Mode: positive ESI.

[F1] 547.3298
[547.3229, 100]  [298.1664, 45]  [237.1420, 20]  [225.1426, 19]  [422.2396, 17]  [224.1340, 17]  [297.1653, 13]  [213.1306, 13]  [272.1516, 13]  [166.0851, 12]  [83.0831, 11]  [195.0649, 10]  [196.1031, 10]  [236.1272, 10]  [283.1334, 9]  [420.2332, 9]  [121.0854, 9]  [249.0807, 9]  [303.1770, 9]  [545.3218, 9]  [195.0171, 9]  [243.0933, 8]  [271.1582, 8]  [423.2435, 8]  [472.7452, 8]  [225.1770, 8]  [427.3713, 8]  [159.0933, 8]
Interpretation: Small ions: 121.0854 C5H13O3+. No confident formula. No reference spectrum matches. Retention time: 177 s.

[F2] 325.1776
[164.0701, 100](C9H10NO2+)  [182.0809, 65](C9H12NO3+)  [136.0756, 63](C8H10NO+)  [165.0790, 19](C9H11NO2+•)  [126.0909, 17](C7H12NO+)  [183.0850, 9]  [137.0793, 9]  [279.0758, 7]  [83.0862, 6](C6H11+)  [166.0852, 6]  [308.1559, 5]  [221.0728, 4]  [93.0569, 4]  [280.0764, 4]  [237.0893, 4]  [163.0790, 3]  [283.7844, 3]  [177.0459, 3]  [221.1399, 3]  [290.9977, 3]  [122.0634, 3]  [268.1687, 3]
Interpretation: Ion C16H25N2O5+, likely [M+H]+ of C16H24N2O5; structure open. This scan alone may not settle the call. Retention time: 157 s.

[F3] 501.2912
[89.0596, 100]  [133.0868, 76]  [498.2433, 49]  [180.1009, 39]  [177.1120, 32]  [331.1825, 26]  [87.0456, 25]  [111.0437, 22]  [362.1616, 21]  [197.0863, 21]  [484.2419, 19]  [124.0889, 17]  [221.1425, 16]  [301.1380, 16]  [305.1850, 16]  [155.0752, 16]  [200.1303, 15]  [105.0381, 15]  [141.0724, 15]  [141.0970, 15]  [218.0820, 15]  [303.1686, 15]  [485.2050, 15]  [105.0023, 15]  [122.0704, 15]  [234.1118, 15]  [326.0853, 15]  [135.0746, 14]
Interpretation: Tentative composition C22H45O12+. Retention time: 159 s.

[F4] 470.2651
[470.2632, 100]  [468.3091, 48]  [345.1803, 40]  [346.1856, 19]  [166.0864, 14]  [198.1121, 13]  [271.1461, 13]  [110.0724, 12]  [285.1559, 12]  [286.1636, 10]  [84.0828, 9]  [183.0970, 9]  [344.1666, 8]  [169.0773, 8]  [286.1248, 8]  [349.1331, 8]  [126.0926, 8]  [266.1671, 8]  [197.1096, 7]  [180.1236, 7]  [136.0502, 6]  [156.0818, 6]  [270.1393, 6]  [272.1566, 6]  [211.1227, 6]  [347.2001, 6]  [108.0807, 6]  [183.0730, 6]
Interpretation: Small ions: 108.0807 C7H10N+. No confident formula. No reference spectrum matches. Retention time: 167 s.

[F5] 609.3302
[303.1716, 100](C17H23N2O3+)  [180.1024, 69](C10H14NO2+)  [304.1742, 18]  [484.2448, 14]  [317.1517, 7]  [609.3238, 7]  [124.0762, 6](C7H10NO+)  [181.1070, 5]  [164.0713, 4]  [138.0933, 3]
Interpretation: Ion C33H45N4O7+, likely [M+H]+ of C33H44N4O7; structure open. Class: Tetrapyrroles and derivatives. Retention time: 178 s.
Ranked candidates for C33H44N4O7 [M+H]+: CCC1=C(C)C(Cc2[nH]c(Cc3[nH]c(CC4NC(=O)C(C)=C4CCO)c(C)c3CCC(=O)O)c(CCC(=O)O)c2C)NC1=O, p=0.30 | CC=C1C(=O)NC(Cc2[nH]c(Cc3[nH]c(=CC4NC(=O)C(C)C4CC)c(=CO)c3CCC(=O)O)c(CCC(=O)O)c2C)C1C, p=0.04 | CCC1C(=O)NC(Cc2[nH]c(Cc3[nH]c(C=C4NC(=O)C(C)C4CC)c(C)c3CCC(=O)O)c(CCC(=O)O)c2C)C1=CO, p=0.04 | something else, p=0.62

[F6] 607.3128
[317.1496, 100](C17H21N2O4+)  [303.1709, 50](C17H23N2O3+)  [180.1021, 28](C10H14NO2+)  [318.1552, 17]  [482.2296, 16]  [607.3169, 12](C33H43N4O7+ precursor)  [315.1368, 8](C22H19O2+)  [484.2446, 7]  [287.1364, 5]  [304.1717, 5]  [483.2325, 4]  [124.0762, 4](C7H10NO+)  [134.0943, 3]  [605.2693, 3]
Interpretation: Tentative composition C33H43N4O7+. This scan alone may not settle the call. Retention time: 177 s.

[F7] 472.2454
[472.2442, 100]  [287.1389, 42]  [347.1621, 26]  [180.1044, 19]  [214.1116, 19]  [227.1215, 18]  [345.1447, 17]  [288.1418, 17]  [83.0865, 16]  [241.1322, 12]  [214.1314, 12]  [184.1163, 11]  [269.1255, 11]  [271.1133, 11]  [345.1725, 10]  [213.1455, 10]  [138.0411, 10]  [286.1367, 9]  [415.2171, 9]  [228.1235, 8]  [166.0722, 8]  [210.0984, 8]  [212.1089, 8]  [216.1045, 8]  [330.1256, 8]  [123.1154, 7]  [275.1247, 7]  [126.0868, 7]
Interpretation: Small ions: 83.0865 C6H11+. No confident formula. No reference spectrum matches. Retention time: 176 s.

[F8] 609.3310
[303.1712, 100](C17H23N2O3+)  [180.1023, 66](C10H14NO2+)  [317.1512, 42]  [304.1757, 23]  [484.2466, 12]  [609.3232, 11](C33H45N4O7+ precursor)  [124.0745, 8]  [181.1053, 6]  [482.2268, 5](C26H32N3O6+)  [319.1604, 5](C12H23N4O6+)  [318.1508, 5]  [485.2480, 5]  [287.1404, 4](C16H19N2O3+)  [305.1837, 4]  [315.1351, 4]  [607.3537, 4]  [164.0729, 3]  [607.3074, 3]
Interpretation: Ion C33H45N4O7+, likely [M+H]+ of C33H44N4O7; structure open. Class: Tetrapyrroles and derivatives. Retention time: 178 s.
Ranked candidates for C33H44N4O7 [M+H]+: CCC1=C(C)C(Cc2[nH]c(Cc3[nH]c(CC4NC(=O)C(C)=C4CCO)c(C)c3CCC(=O)O)c(CCC(=O)O)c2C)NC1=O, p=0.30 | CC=C1C(=O)NC(Cc2[nH]c(Cc3[nH]c(=CC4NC(=O)C(C)C4CC)c(=CO)c3CCC(=O)O)c(CCC(=O)O)c2C)C1C, p=0.04 | CCC1C(=O)NC(Cc2[nH]c(Cc3[nH]c(C=C4NC(=O)C(C)C4CC)c(C)c3CCC(=O)O)c(CCC(=O)O)c2C)C1=CO, p=0.04 | something else, p=0.62

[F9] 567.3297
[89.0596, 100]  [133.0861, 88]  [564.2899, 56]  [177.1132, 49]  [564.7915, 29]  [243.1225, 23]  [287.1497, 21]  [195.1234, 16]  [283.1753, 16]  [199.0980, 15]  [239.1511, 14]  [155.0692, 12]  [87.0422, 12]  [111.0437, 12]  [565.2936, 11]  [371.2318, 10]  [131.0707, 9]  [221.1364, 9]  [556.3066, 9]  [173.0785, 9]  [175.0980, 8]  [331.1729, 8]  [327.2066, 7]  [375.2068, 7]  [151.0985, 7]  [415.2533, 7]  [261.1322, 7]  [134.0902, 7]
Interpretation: Small ions: 131.0707 C6H11O3+, 89.0596 C4H9O2+. Often a marker: 89.0596 (polyethylene glycol unit); isomers are possible. No confident formula. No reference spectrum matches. Retention time: 161 s.

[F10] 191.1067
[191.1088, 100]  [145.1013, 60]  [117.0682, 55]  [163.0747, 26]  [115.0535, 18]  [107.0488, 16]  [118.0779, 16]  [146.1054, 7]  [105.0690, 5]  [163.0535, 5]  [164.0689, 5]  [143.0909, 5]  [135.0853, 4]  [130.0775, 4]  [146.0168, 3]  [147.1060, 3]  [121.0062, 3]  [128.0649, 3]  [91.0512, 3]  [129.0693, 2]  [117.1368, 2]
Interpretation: Neutral losses: C2H4 to 163.0747, CH2O2 to 145.1013. Small ions: 145.1013 C11H13+, 115.0535 C9H7+. No confident formula. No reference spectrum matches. Retention time: 172 s.

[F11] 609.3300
[317.1521, 100](C22H21O2+)  [180.1021, 59](C10H14NO2+)  [303.1749, 45](C22H23O+)  [482.2355, 13]  [315.1339, 12](C17H19N2O4+)  [318.1559, 12]  [136.0770, 10]  [287.1382, 10](C16H19N2O3+)  [609.3358, 9]  [301.1562, 9](C17H21N2O3+)  [124.0771, 8]  [138.0913, 8](C8H12NO+)  [164.0691, 8]  [121.0906, 8]  [483.2285, 8](C30H31N2O4+)  [304.1727, 6]  [181.1054, 5]  [241.1355, 5]  [258.1450, 5](C11H20N3O4+)  [482.1544, 5]  [166.0889, 4]  [122.0623, 4]  [330.1035, 4]  [134.1008, 4]  [170.0915, 4]  [174.0929, 4]  [293.1929, 4]  [209.1091, 4]
Interpretation: Ion C33H45N4O7+, likely [M+H]+ of C33H44N4O7; structure open. Class: Tetrapyrroles and derivatives. This scan alone may not settle the call. Retention time: 175 s.
Ranked candidates for C33H44N4O7 [M+H]+: CCC1=C(C)C(Cc2[nH]c(Cc3[nH]c(CC4NC(=O)C(C)=C4CCO)c(C)c3CCC(=O)O)c(CCC(=O)O)c2C)NC1=O, p=0.25 | CC=C1C(=O)NC(Cc2[nH]c(Cc3[nH]c(=CC4NC(=O)C(C)C4CC)c(=CO)c3CCC(=O)O)c(CCC(=O)O)c2C)C1C, p=0.03 | CCC1C(=O)NC(Cc2[nH]c(Cc3[nH]c(C=C4NC(=O)C(C)C4CC)c(C)c3CCC(=O)O)c(CCC(=O)O)c2C)C1=CO, p=0.03 | something else, p=0.69

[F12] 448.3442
[430.3339, 100](C27H44NO3+ (loss of H2O))  [431.3431, 27]  [128.0693, 18]  [255.2119, 10](C19H27+)  [432.3461, 10]  [123.1167, 9](C9H15+)  [83.0471, 7]  [83.0833, 7]  [209.1255, 7]  [215.1774, 6]  [137.0580, 6]  [199.1005, 6]  [171.1187, 5]  [260.1425, 5]  [113.0963, 5](C7H13O+)  [273.2282, 5]  [412.3710, 5]  [198.1376, 5]  [247.0847, 5]  [256.2312, 5]  [343.9680, 5]  [354.1830, 5]  [175.1508, 4]  [193.0877, 4]  [225.1299, 4]  [146.0958, 4](C10H12N+)  [161.1353, 4]  [230.1575, 4]
Interpretation: The ion is C27H46NO4+. Class: Steroids and steroid derivatives. This scan alone may not settle the call. Retention time: 175 s.

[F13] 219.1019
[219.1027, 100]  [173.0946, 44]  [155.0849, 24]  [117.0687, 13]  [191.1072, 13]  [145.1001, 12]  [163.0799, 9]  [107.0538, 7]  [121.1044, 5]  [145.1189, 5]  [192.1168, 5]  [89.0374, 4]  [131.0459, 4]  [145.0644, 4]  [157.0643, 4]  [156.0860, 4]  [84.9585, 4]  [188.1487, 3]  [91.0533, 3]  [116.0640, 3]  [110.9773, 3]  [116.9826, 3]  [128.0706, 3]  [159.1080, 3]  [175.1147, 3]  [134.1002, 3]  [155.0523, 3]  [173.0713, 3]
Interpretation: Ion C13H15O3+, likely [M+H]+ of C13H14O3; structure open. Retention time: 173 s.

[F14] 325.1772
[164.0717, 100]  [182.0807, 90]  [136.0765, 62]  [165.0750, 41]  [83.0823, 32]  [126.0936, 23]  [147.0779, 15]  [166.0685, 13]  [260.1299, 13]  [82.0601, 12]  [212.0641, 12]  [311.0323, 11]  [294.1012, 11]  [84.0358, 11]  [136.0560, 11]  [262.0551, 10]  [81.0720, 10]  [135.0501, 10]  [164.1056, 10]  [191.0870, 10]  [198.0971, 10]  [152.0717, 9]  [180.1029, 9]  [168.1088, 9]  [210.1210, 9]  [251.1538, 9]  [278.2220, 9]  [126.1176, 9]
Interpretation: Tentative composition C16H25N2O5+. Retention time: 158 s.

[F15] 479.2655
[461.2550, 100](C26H37O7+ (loss of H2O))  [425.2315, 87](C26H33O5+ (loss of 3 H2O))  [479.2661, 62](C26H39O8+ precursor)  [247.1696, 45](C16H23O2+)  [407.2232, 39](C26H31O4+ (loss of H8O4))  [443.2357, 37]  [419.2473, 22]  [383.2220, 22](C24H31O4+ (loss of C2H8O4))  [462.2534, 18]  [239.1433, 17](C17H19O+)  [119.0836, 16]  [99.0416, 16]  [265.1852, 16]  [426.2401, 14](C26H34O5+•)  [401.2320, 13](C24H33O5+ (loss of C2H6O3))  [225.1259, 13](C16H17O+)  [311.1689, 13](C13H27O8+)  [332.1629, 13](C19H24O5+•)  [205.1175, 13]  [107.0865, 12](C8H11+)  [389.2114, 12](C26H29O3+ (loss of H10O5))  [329.2159, 12]  [169.1056, 10]  [171.1194, 10]  [229.1579, 10](C16H21O+)  [323.1625, 10]  [129.0678, 9]  [366.2153, 9]
Interpretation: Tentative composition C26H39O8+. Retention time: 174 s.

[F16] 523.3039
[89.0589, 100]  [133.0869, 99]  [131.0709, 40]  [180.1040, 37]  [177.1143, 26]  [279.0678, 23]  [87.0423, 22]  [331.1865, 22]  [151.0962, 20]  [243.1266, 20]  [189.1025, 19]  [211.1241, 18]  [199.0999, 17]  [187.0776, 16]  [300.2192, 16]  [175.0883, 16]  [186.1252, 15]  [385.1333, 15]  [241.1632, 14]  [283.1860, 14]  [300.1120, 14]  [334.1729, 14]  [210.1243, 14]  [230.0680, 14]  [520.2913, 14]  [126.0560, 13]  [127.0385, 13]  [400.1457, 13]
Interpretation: Small ions: 131.0709 C6H11O3+, 89.0589 C4H9O2+. Often a marker: 89.0589 (polyethylene glycol unit); isomers are possible. No confident formula. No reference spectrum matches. Retention time: 160 s.

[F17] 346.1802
[246.1289, 100](C18H16N+)  [346.1798, 44](C23H24NO2+ precursor)  [101.0599, 16](C5H9O2+)  [210.0448, 16]  [303.1965, 15]  [216.1006, 13](C13H14NO2+)  [319.1635, 12]  [192.0341, 12]  [124.0744, 11]  [197.0564, 11]  [223.1494, 11](C17H19+)  [84.0776, 10]  [190.0190, 10]  [257.0624, 9]  [176.1004, 9]  [185.0776, 9]  [211.0688, 9]  [272.1511, 9]  [201.0285, 8]  [150.0134, 8]  [286.1188, 8]  [138.0932, 8]  [244.1064, 8]  [273.1409, 8]  [308.1475, 8]  [317.0707, 8]  [137.0957, 7](C9H13O+)  [306.1155, 7]
Interpretation: Tentative composition C23H24NO2+. Retention time: 178 s.

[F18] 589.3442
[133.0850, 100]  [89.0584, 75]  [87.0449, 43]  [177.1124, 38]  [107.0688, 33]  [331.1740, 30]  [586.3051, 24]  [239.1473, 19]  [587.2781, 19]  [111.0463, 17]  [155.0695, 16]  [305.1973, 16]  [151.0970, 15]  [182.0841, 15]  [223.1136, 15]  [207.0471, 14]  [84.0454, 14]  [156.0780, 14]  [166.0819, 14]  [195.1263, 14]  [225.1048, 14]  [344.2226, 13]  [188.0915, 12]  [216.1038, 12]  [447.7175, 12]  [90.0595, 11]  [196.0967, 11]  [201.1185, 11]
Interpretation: Tentative composition C26H53O14+. Retention time: 163 s.

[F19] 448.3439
[430.3332, 100](C27H44NO3+ (loss of H2O))  [431.3393, 30]  [161.1311, 13]  [156.0750, 13]  [128.0687, 12]  [429.3172, 10]  [124.0751, 9](C7H10NO+)  [88.0202, 9]  [110.0552, 8]  [432.3524, 8]  [79.0547, 7](C6H7+)  [311.1761, 7]  [303.1711, 7]  [343.1965, 7]  [83.0596, 7]  [100.0746, 7](C5H10NO+)  [121.1006, 6](C9H13+)  [182.0676, 6]  [407.2274, 6]  [159.1095, 6]  [216.0986, 6]  [318.1927, 6]  [430.4278, 6]  [297.1385, 6]  [169.0816, 5]  [114.0927, 5]  [145.0971, 5]  [200.0791, 5]
Interpretation: Tentative composition C27H46NO4+. Class: Steroids and steroid derivatives. Retention time: 176 s.
